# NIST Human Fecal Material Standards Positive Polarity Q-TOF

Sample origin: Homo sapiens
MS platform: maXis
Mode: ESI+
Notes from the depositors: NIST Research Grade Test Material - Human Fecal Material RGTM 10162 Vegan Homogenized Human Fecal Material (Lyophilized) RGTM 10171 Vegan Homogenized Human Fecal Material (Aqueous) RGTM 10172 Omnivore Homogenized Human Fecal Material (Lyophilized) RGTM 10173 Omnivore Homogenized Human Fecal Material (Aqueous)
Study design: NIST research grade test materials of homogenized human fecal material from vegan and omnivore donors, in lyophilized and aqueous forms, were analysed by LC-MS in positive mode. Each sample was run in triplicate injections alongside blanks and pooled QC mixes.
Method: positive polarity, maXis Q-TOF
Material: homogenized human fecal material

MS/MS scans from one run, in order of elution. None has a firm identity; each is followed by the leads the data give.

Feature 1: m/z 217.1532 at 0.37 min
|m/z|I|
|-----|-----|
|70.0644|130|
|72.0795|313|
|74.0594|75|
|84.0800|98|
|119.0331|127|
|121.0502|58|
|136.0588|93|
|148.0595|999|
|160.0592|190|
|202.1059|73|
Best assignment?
Ion C10H21N2O3+, likely [M+H]+ of C10H20N2O3; structure open. Much of the strong signal is not assigned to this ion.

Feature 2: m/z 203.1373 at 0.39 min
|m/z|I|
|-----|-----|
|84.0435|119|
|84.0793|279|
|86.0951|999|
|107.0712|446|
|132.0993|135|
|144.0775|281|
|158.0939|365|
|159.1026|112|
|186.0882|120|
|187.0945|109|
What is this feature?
Ion C9H19N2O3+, likely [M+H]+ of C9H18N2O3; structure open. Confidence 0.71.
Peaks: 84.0435 C4H6NO+ | 84.0793 C5H10N+ | 86.0951 C5H12N+ | 107.0712 C7H9N+• | 132.0993 C6H14NO2+

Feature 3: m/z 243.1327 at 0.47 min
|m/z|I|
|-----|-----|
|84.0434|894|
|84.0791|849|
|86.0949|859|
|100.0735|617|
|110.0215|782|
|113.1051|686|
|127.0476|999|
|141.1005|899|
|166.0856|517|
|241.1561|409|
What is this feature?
Composition C11H19N2O4+; not identified further. This scan alone may not settle the call. Confidence 0.97.
Peaks: 84.0434 C4H6NO+ | 84.0791 C5H10N+ | 86.0949 C5H12N+ | 100.0735 C5H10NO+ | 110.0215 C5H4NO2+ | 113.1051 C6H13N2+ | 127.0476 C5H7N2O2+ | 141.1005 C7H13N2O+ | 166.0856 C9H12NO2+

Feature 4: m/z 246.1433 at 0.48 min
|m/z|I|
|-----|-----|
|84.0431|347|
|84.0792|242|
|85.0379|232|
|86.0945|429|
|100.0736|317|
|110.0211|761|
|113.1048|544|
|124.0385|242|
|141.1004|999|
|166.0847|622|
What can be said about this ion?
[M+H]+ of C10H19N3O4; a weak lead is Asn-Leu, CC(C)CC(NC(=O)C(N)CC(N)=O)C(=O)O or something close to it. Confidence 0.56.
Ranked candidates for C10H19N3O4 [M+H]+: Asn-Leu, CC(C)CC(NC(=O)C(N)CC(N)=O)C(=O)O, p=0.56 | none of these, p=0.44
Peaks: 84.0431 C4H6NO+ | 84.0792 C5H10N+ | 85.0379 C3H5N2O+ | 86.0945 C5H12N+ | 100.0736 C5H10NO+ | 110.0211 C5H4NO2+ | 113.1048 C6H13N2+ | 124.0385 C6H6NO2+ | 141.1004 C7H13N2O+ | 166.0847 C9H12NO2+

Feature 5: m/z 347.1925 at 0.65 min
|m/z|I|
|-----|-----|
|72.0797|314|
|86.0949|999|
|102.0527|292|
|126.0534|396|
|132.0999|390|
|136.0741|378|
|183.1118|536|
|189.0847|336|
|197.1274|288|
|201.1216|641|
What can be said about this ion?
Ion formula probably C14H27N4O6+. Confidence 0.59.
Peaks: 72.0797 C4H10N+ | 86.0949 C5H12N+ | 126.0534 C6H8NO2+ | 132.0999 C6H14NO2+ | 136.0741 C8H10NO+ | 183.1118 C9H15N2O2+ | 189.0847 C7H13N2O4+ | 197.1274 C10H17N2O2+ | 201.1216 C9H17N2O3+

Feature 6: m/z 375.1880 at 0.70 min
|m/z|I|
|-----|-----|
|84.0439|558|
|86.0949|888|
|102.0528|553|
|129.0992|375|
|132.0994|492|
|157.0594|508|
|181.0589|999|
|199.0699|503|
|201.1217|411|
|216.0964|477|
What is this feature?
Ion formula probably C15H27N4O7+. This scan alone may not settle the call. Confidence 0.65.
Peaks: 84.0439 C4H6NO+ | 86.0949 C5H12N+ | 102.0528 C4H8NO2+ | 132.0994 C6H14NO2+ | 157.0594 C6H9N2O3+ | 181.0589 C8H9N2O3+ | 199.0699 C8H11N2O4+ | 201.1217 C9H17N2O3+ | 216.0964 C8H14N3O4+

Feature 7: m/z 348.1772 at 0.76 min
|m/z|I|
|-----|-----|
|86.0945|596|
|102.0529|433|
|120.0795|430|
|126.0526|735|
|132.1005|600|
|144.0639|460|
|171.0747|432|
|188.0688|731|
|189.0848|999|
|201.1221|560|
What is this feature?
Ion C14H26N3O7+, likely [M+H]+ of C14H25N3O7; structure open. Confidence 0.93.
Ranked candidates for C14H25N3O7 [M+H]+: Ser-Glu-Ile, CCC(C)C(NC(=O)C(CCC(=O)O)NC(=O)C(N)CO)C(=O)O, p=0.15 | Ser-Glu-Leu, CC(C)CC(NC(=O)C(CCC(=O)O)NC(=O)C(N)CO)C(=O)O, p=0.07 | none of these, p=0.78
Peaks: 86.0945 C5H12N+ | 102.0529 C4H8NO2+ | 126.0526 C6H8NO2+ | 132.1005 C6H14NO2+ | 144.0639 C6H10NO3+ | 171.0747 C7H11N2O3+ | 188.0688 C11H10NO2+ | 189.0848 C7H13N2O4+ | 201.1221 C9H17N2O3+

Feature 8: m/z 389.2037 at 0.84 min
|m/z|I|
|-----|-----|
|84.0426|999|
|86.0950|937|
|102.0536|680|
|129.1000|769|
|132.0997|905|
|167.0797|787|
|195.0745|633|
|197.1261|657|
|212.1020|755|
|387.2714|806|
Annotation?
Ion C16H29N4O7+, likely [M+H]+ of C16H28N4O7; structure open. This scan alone may not settle the call. Confidence 0.73.
Peaks: 84.0426 C4H6NO+ | 86.0950 C5H12N+ | 102.0536 C4H8NO2+ | 129.1000 C6H13N2O+ | 132.0997 C6H14NO2+ | 167.0797 C8H11N2O2+ | 195.0745 C9H11N2O3+ | 197.1261 C10H17N2O2+

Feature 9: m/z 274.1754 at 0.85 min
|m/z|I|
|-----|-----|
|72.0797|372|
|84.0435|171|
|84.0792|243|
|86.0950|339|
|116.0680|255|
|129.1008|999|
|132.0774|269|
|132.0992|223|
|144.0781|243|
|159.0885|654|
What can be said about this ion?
Ion formula probably C12H24N3O4+. This scan alone may not settle the call. Confidence 0.76.
Peaks: 72.0797 C4H10N+ | 84.0435 C4H6NO+ | 84.0792 C5H10N+ | 86.0950 C5H12N+ | 116.0680 C5H10NO2+ | 129.1008 C6H13N2O+ | 132.0992 C6H14NO2+ | 144.0781 C10H10N+

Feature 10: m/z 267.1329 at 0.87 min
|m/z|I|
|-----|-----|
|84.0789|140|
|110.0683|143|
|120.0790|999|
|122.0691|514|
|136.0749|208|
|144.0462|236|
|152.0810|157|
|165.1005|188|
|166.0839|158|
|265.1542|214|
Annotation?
[M+H]+ of C13H18N2O4; a weak lead is H-Thr-Phe-OH, CC(O)C(N)C(=O)NC(Cc1ccccc1)C(=O)O or something close to it. Likely class: Carboxylic acids and derivatives. Confidence 0.55.
Ranked candidates for C13H18N2O4 [M+H]+: H-Thr-Phe-OH, CC(O)C(N)C(=O)NC(Cc1ccccc1)C(=O)O, p=0.24 | none of these, p=0.76
Peaks: 84.0789 C5H10N+ | 136.0749 C8H10NO+ | 152.0810 C9H12O2+• | 165.1005 C9H13N2O+ | 166.0839 C9H12NO2+

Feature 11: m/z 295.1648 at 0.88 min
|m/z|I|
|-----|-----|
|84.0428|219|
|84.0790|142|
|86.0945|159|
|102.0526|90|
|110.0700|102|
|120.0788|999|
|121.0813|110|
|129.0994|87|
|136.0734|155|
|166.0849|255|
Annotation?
Ion C15H23N2O4+, likely [M+H]+ of C15H22N2O4; structure open. Likely class: Carboxylic acids and derivatives. Confidence 0.76.
Ranked candidates for C15H22N2O4 [M+H]+: 2-(6-aminohexanoylamino)-3-(4-hydroxyphenyl)propanoic acid, NCCCCCC(=O)NC(Cc1ccc(O)cc1)C(=O)O, p=0.14 | H-Leu-Tyr-OH, CC(C)CC(N)C(=O)NC(Cc1ccc(O)cc1)C(=O)O, p=0.13 | Ile-Tyr, CCC(C)C(N)C(=O)NC(Cc1ccc(O)cc1)C(=O)O, p=0.04 | none of these, p=0.69
Peaks: 84.0428 C4H6NO+ | 84.0790 C5H10N+ | 86.0945 C5H12N+ | 102.0526 C4H8NO2+ | 136.0734 C8H10NO+ | 166.0849 C9H12NO2+

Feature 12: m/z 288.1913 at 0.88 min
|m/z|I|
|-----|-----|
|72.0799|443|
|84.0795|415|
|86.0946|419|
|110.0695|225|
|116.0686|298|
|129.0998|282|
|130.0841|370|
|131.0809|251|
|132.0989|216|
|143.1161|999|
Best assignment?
Ion formula probably C13H26N3O4+. Confidence 0.53.
Ranked candidates for C13H25N3O4 [M+H]+: Gly-Ile-Val, CCC(C)C(NC(=O)CN)C(=O)NC(C(=O)O)C(C)C, p=0.21 | Val-Gly-Ile, CCC(C)C(NC(=O)CNC(=O)C(N)C(C)C)C(=O)O, p=0.07 | Gly-Leu-Val, CC(C)CC(NC(=O)CN)C(=O)NC(C(=O)O)C(C)C, p=0.04 | none of these, p=0.68
Peaks: 72.0799 C4H10N+ | 84.0795 C5H10N+ | 86.0946 C5H12N+ | 110.0695 C5H8N3+ | 116.0686 C5H10NO2+ | 129.0998 C6H13N2O+ | 130.0841 C6H12NO2+ | 131.0809 C5H11N2O2+ | 143.1161 C7H15N2O+

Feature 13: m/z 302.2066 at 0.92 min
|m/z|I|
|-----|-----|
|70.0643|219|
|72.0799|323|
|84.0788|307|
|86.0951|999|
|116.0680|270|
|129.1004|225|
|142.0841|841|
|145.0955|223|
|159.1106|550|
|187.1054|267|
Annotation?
Ion formula probably C14H28N3O4+. Confidence 0.51.
Ranked candidates for C14H27N3O4 [M+H]+: Leu-Ala-Val, CC(C)CC(N)C(=O)NC(C)C(=O)NC(C(=O)O)C(C)C, p=0.07 | Leu-Val-Ala, CC(C)CC(N)C(=O)NC(C(=O)NC(C)C(=O)O)C(C)C, p=0.07 | Val-Ile-Ala, CCC(C)C(NC(=O)C(N)C(C)C)C(=O)NC(C)C(=O)O, p=0.05 | Ile-Ala-Val, CCC(C)C(N)C(=O)NC(C)C(=O)NC(C(=O)O)C(C)C, p=0.04 | Ala-Ile-Val, CCC(C)C(NC(=O)C(C)N)C(=O)NC(C(=O)O)C(C)C, p=0.03 | none of these, p=0.74
Peaks: 70.0643 C4H8N+ | 72.0799 C4H10N+ | 84.0788 C5H10N+ | 86.0951 C5H12N+ | 116.0680 C5H10NO2+ | 129.1004 C6H13N2O+ | 142.0841 C7H12NO2+ | 145.0955 C6H13N2O2+ | 159.1106 C7H15N2O2+ | 187.1054 C8H15N2O3+

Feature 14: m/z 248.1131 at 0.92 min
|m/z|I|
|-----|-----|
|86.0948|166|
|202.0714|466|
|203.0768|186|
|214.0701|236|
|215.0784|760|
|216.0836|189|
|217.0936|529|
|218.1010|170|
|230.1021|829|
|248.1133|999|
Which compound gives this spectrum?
Ion C11H14N5O2+, likely [M+H]+ of C11H13N5O2; structure open. This scan alone may not settle the call. Confidence 0.72.
Ranked candidates for C11H13N5O2 [M+H]+: CC(CO)c1cn2c3nc[nH]c3c(=O)n(C)c2n1 (in silico), p=0.12 | none of these, p=0.88
Peaks: 214.0701 C10H8N5O+ | 215.0784 C10H9N5O+• | 217.0936 C10H11N5O+• | 218.1010 C10H12N5O+ | 230.1021 C11H12N5O+

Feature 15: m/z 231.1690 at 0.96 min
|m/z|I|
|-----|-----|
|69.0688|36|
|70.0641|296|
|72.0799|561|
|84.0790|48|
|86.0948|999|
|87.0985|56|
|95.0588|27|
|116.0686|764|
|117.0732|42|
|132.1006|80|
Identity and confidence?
[M+H]+ of C11H22N2O3; a weak lead is H-Ile-Val-OH, CCC(C)C(N)C(=O)NC(C(=O)O)C(C)C or something close to it. Likely class: Carboxylic acids and derivatives. Confidence 0.59.
Ranked candidates for C11H22N2O3 [M+H]+: H-Ile-Val-OH, CCC(C)C(N)C(=O)NC(C(=O)O)C(C)C, p=0.11 | Leucylvaline, CC(C)CC(N)C(=O)NC(C(=O)O)C(C)C, p=0.09 | none of these, p=0.80
Peaks: 70.0641 C4H8N+ | 72.0799 C4H10N+ | 84.0790 C5H10N+ | 86.0948 C5H12N+ | 116.0686 C5H10NO2+ | 132.1006 C6H14NO2+

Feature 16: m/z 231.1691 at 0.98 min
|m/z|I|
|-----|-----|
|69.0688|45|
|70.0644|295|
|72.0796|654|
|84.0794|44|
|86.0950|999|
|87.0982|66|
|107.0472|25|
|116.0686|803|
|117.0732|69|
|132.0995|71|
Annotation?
[M+H]+ of C11H22N2O3; a weak lead is H-Ile-Val-OH, CCC(C)C(N)C(=O)NC(C(=O)O)C(C)C or something close to it. Likely class: Carboxylic acids and derivatives. Confidence 0.59.
Ranked candidates for C11H22N2O3 [M+H]+: H-Ile-Val-OH, CCC(C)C(N)C(=O)NC(C(=O)O)C(C)C, p=0.11 | Leucylvaline, CC(C)CC(N)C(=O)NC(C(=O)O)C(C)C, p=0.09 | none of these, p=0.80
Peaks: 69.0688 C5H9+ | 70.0644 C4H8N+ | 72.0796 C4H10N+ | 84.0794 C5H10N+ | 86.0950 C5H12N+ | 116.0686 C5H10NO2+ | 132.0995 C6H14NO2+

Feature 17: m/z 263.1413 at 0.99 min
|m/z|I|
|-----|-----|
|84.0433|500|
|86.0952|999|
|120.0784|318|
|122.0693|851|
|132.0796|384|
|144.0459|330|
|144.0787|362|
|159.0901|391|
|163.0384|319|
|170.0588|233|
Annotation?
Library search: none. Formula: undetermined. By mass alone: 86.0952 C5H12N+, 84.0433 C4H6NO+.

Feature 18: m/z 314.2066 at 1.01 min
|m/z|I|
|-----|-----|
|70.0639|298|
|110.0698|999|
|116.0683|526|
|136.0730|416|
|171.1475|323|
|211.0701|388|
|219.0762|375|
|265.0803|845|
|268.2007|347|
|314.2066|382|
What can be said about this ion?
Ion C15H28N3O4+, likely [M+H]+ of C15H27N3O4; structure open. This scan alone may not settle the call. Confidence 0.76.
Peaks: 70.0639 C4H8N+ | 110.0698 C5H8N3+ | 116.0683 C5H10NO2+ | 136.0730 C8H10NO+ | 171.1475 C9H19N2O+ | 268.2007 C14H26N3O2+ | 314.2066 precursor

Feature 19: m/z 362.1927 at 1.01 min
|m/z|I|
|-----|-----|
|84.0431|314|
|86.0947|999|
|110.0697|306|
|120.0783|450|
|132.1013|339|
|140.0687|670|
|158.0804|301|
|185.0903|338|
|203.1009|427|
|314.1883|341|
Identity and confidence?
Ion C15H28N3O7+, likely [M+H]+ of C15H27N3O7; structure open. Confidence 0.73.
Peaks: 84.0431 C4H6NO+ | 86.0947 C5H12N+ | 110.0697 C5H8N3+ | 132.1013 C6H14NO2+ | 140.0687 C7H10NO2+ | 158.0804 C7H12NO3+ | 185.0903 C8H13N2O3+ | 203.1009 C8H15N2O4+

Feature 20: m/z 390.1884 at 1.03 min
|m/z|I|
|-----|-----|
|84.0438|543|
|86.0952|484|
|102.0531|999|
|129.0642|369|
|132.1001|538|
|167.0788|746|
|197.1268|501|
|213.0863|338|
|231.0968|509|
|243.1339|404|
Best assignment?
[M+H]+ of C16H27N3O8; a weak lead is Glu-Glu-Ile, CCC(C)C(NC(=O)C(CCC(=O)O)NC(=O)C(N)CCC(=O)O)C(=O)O or something close to it. Confidence 0.51.
Ranked candidates for C16H27N3O8 [M+H]+: Glu-Glu-Leu, CC(C)CC(NC(=O)C(CCC(=O)O)NC(=O)C(N)CCC(=O)O)C(=O)O, p=0.30 | Glu-Glu-Ile, CCC(C)C(NC(=O)C(CCC(=O)O)NC(=O)C(N)CCC(=O)O)C(=O)O, p=0.08 | none of these, p=0.62
Peaks: 84.0438 C4H6NO+ | 86.0952 C5H12N+ | 102.0531 C4H8NO2+ | 129.0642 C5H9N2O2+ | 132.1001 C6H14NO2+ | 167.0788 C8H11N2O2+ | 197.1268 C10H17N2O2+ | 213.0863 C12H11N3O+• | 243.1339 C14H17N3O+•

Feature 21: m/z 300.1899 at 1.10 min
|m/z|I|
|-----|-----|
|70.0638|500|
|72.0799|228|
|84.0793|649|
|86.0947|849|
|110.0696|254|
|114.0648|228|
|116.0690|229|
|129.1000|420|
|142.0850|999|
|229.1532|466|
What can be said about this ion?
Ion formula probably C14H26N3O4+. The call may need more than this one scan. Confidence 0.57.
Peaks: 70.0638 C4H8N+ | 72.0799 C4H10N+ | 84.0793 C5H10N+ | 86.0947 C5H12N+ | 110.0696 C5H8N3+ | 114.0648 C4H8N3O+ | 116.0690 C5H10NO2+ | 129.1000 C6H13N2O+ | 142.0850 C7H12NO2+ | 229.1532 C11H21N2O3+

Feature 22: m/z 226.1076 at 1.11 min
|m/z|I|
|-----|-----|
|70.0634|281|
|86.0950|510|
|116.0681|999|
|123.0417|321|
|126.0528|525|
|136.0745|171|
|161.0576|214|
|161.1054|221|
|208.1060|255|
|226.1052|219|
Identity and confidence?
Ion formula probably C11H16NO4+. Confidence 0.70.
Peaks: 70.0634 C4H8N+ | 86.0950 C5H12N+ | 116.0681 C5H10NO2+ | 123.0417 C7H7O2+ | 126.0528 C6H8NO2+ | 136.0745 C8H10NO+ | 161.0576 C10H9O2+ | 226.1052 precursor

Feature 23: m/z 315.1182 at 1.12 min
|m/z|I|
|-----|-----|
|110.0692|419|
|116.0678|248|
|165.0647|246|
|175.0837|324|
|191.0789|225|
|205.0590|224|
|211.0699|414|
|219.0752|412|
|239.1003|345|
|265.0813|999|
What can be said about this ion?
Ion C13H19N2O7+, likely [M+H]+ of C13H18N2O7; structure open. Likely class: Carboxylic acids and derivatives. Confidence 0.94.
Peaks: 165.0647 C8H9N2O2+ | 175.0837 C10H11N2O+ | 191.0789 C10H11N2O2+ | 205.0590 C10H9N2O3+ | 211.0699 C9H11N2O4+ | 219.0752 C11H11N2O3+ | 239.1003 C11H15N2O4+

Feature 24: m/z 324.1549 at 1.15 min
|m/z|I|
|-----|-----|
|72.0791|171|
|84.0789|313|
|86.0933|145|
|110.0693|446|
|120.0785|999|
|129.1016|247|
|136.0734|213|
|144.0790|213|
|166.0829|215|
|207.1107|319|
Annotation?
[M+H]+ of C15H21N3O5; a weak lead is Ala-Phe-Ser, CC(N)C(=O)NC(Cc1ccccc1)C(=O)NC(CO)C(=O)O or something close to it. Confidence 0.50.
Peaks: 72.0791 C4H10N+ | 84.0789 C5H10N+ | 110.0693 C5H8N3+ | 129.1016 C6H13N2O+ | 136.0734 C8H10NO+ | 144.0790 C10H10N+ | 207.1107 C11H15N2O2+

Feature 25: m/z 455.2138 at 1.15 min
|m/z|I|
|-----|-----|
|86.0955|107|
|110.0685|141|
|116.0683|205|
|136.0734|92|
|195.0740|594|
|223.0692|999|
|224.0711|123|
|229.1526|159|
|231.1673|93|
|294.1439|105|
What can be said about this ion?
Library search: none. Formula: undetermined. By mass alone: 116.0683 C5H10NO2+, 86.0955 C5H12N+.

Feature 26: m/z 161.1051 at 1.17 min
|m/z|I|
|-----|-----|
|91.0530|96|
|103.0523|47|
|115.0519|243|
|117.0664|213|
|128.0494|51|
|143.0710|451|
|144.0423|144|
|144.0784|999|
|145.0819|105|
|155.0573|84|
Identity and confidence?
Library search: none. Formula: undetermined. Mass differences fit NH3 to 144.0784. By mass alone: 91.0530 C7H7+.

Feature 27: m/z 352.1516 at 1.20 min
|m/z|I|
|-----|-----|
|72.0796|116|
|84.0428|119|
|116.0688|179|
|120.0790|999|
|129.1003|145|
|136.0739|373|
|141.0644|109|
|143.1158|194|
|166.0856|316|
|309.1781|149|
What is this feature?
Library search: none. Formula: undetermined. By mass alone: 166.0856 C9H12NO2+, 116.0688 C5H10NO2+, 72.0796 C4H10N+.

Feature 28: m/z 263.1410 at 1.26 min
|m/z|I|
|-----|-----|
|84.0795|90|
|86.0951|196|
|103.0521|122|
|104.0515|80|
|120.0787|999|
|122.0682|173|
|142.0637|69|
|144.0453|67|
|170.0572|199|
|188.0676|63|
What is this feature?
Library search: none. Tentative formulas, best first: C11H23N2O3S+, score 0.41. By mass alone: 86.0951 C5H12N+, 84.0795 C5H10N+.

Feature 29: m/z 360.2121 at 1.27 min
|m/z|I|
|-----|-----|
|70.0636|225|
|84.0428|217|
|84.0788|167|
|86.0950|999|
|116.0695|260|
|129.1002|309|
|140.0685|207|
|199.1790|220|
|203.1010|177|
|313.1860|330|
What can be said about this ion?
Ion C16H30N3O6+, likely [M+H]+ of C16H29N3O6; structure open. Confidence 0.72.
Peaks: 70.0636 C4H8N+ | 84.0428 C4H6NO+ | 84.0788 C5H10N+ | 86.0950 C5H12N+ | 116.0695 C5H10NO2+ | 129.1002 C6H13N2O+ | 140.0685 C7H10NO2+ | 199.1790 C11H23N2O+ | 203.1010 C8H15N2O4+

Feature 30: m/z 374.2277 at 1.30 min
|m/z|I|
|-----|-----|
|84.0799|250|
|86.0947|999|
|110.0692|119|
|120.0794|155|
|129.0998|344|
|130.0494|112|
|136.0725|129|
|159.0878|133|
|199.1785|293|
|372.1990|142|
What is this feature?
[M+H]+ of C17H31N3O6; a weak lead is Leu-Ile-Glu, CCC(C)C(NC(=O)C(N)CC(C)C)C(=O)NC(CCC(=O)O)C(=O)O or something close to it. This scan alone may not settle the call. Confidence 0.50.
Ranked candidates for C17H31N3O6 [M+H]+: Leu-Leu-Glu, CC(C)CC(N)C(=O)NC(CC(C)C)C(=O)NC(CCC(=O)O)C(=O)O, p=0.08 | Leu-Ile-Glu, CCC(C)C(NC(=O)C(N)CC(C)C)C(=O)NC(CCC(=O)O)C(=O)O, p=0.05 | Ile-Leu-Glu, CCC(C)C(N)C(=O)NC(CC(C)C)C(=O)NC(CCC(=O)O)C(=O)O, p=0.05 | Ile-Ile-Glu, CCC(C)C(N)C(=O)NC(C(=O)NC(CCC(=O)O)C(=O)O)C(C)CC, p=0.05 | Ile-Glu-Ile, CCC(C)C(N)C(=O)NC(CCC(=O)O)C(=O)NC(C(=O)O)C(C)CC, p=0.04 | none of these, p=0.73
Peaks: 84.0799 C5H10N+ | 86.0947 C5H12N+ | 110.0692 C5H8N3+ | 129.0998 C6H13N2O+ | 130.0494 C5H8NO3+ | 199.1785 C11H23N2O+

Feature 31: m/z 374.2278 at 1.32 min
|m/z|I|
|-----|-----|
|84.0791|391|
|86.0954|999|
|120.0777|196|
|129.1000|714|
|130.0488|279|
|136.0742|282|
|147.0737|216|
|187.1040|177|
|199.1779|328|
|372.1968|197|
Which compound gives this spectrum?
[M+H]+ of C17H31N3O6; a weak lead is Leu-Ile-Glu, CCC(C)C(NC(=O)C(N)CC(C)C)C(=O)NC(CCC(=O)O)C(=O)O or something close to it. This scan alone may not settle the call. Confidence 0.51.
Ranked candidates for C17H31N3O6 [M+H]+: Leu-Leu-Glu, CC(C)CC(N)C(=O)NC(CC(C)C)C(=O)NC(CCC(=O)O)C(=O)O, p=0.18 | Ile-Ile-Glu, CCC(C)C(N)C(=O)NC(C(=O)NC(CCC(=O)O)C(=O)O)C(C)CC, p=0.10 | Ile-Leu-Glu, CCC(C)C(N)C(=O)NC(CC(C)C)C(=O)NC(CCC(=O)O)C(=O)O, p=0.04 | Leu-Ile-Glu, CCC(C)C(NC(=O)C(N)CC(C)C)C(=O)NC(CCC(=O)O)C(=O)O, p=0.04 | Ile-Glu-Ile, CCC(C)C(N)C(=O)NC(CCC(=O)O)C(=O)NC(C(=O)O)C(C)CC, p=0.03 | none of these, p=0.61
Peaks: 84.0791 C5H10N+ | 86.0954 C5H12N+ | 129.1000 C6H13N2O+ | 130.0488 C5H8NO3+ | 136.0742 C8H10NO+ | 147.0737 C5H11N2O3+ | 199.1779 C11H23N2O+

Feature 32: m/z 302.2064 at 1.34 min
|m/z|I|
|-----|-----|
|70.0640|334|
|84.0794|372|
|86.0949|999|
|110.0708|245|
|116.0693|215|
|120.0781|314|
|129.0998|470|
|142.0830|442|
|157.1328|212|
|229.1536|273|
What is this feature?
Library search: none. Formula: undetermined. By mass alone: 157.1328 C8H17N2O+, 116.0693 C5H10NO2+, 86.0949 C5H12N+, 84.0794 C5H10N+, 70.0640 C4H8N+.

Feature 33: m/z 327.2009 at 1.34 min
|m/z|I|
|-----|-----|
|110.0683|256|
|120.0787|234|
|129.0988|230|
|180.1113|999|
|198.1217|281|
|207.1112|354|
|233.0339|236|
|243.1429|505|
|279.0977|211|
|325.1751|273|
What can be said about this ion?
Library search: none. Formula: undetermined.

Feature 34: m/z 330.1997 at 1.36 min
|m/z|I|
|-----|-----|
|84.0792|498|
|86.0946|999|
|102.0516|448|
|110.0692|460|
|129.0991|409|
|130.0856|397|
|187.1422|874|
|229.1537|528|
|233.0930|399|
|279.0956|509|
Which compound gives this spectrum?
Ion C15H28N3O5+, likely [M+H]+ of C15H27N3O5; structure open. Likely class: Carboxylic acids and derivatives. Confidence 0.89.
Ranked candidates for C15H27N3O5 [M+H]+: Thr-Ile-Pro, CCC(C)C(NC(=O)C(N)C(C)O)C(=O)N1CCCC1C(=O)O, p=0.06 | Thr-Leu-Pro, CC(C)CC(NC(=O)C(N)C(C)O)C(=O)N1CCCC1C(=O)O, p=0.04 | none of these, p=0.90
Peaks: 84.0792 C5H10N+ | 86.0946 C5H12N+ | 110.0692 C5H8N3+ | 130.0856 C6H12NO2+ | 187.1422 C9H19N2O2+ | 229.1537 C11H21N2O3+
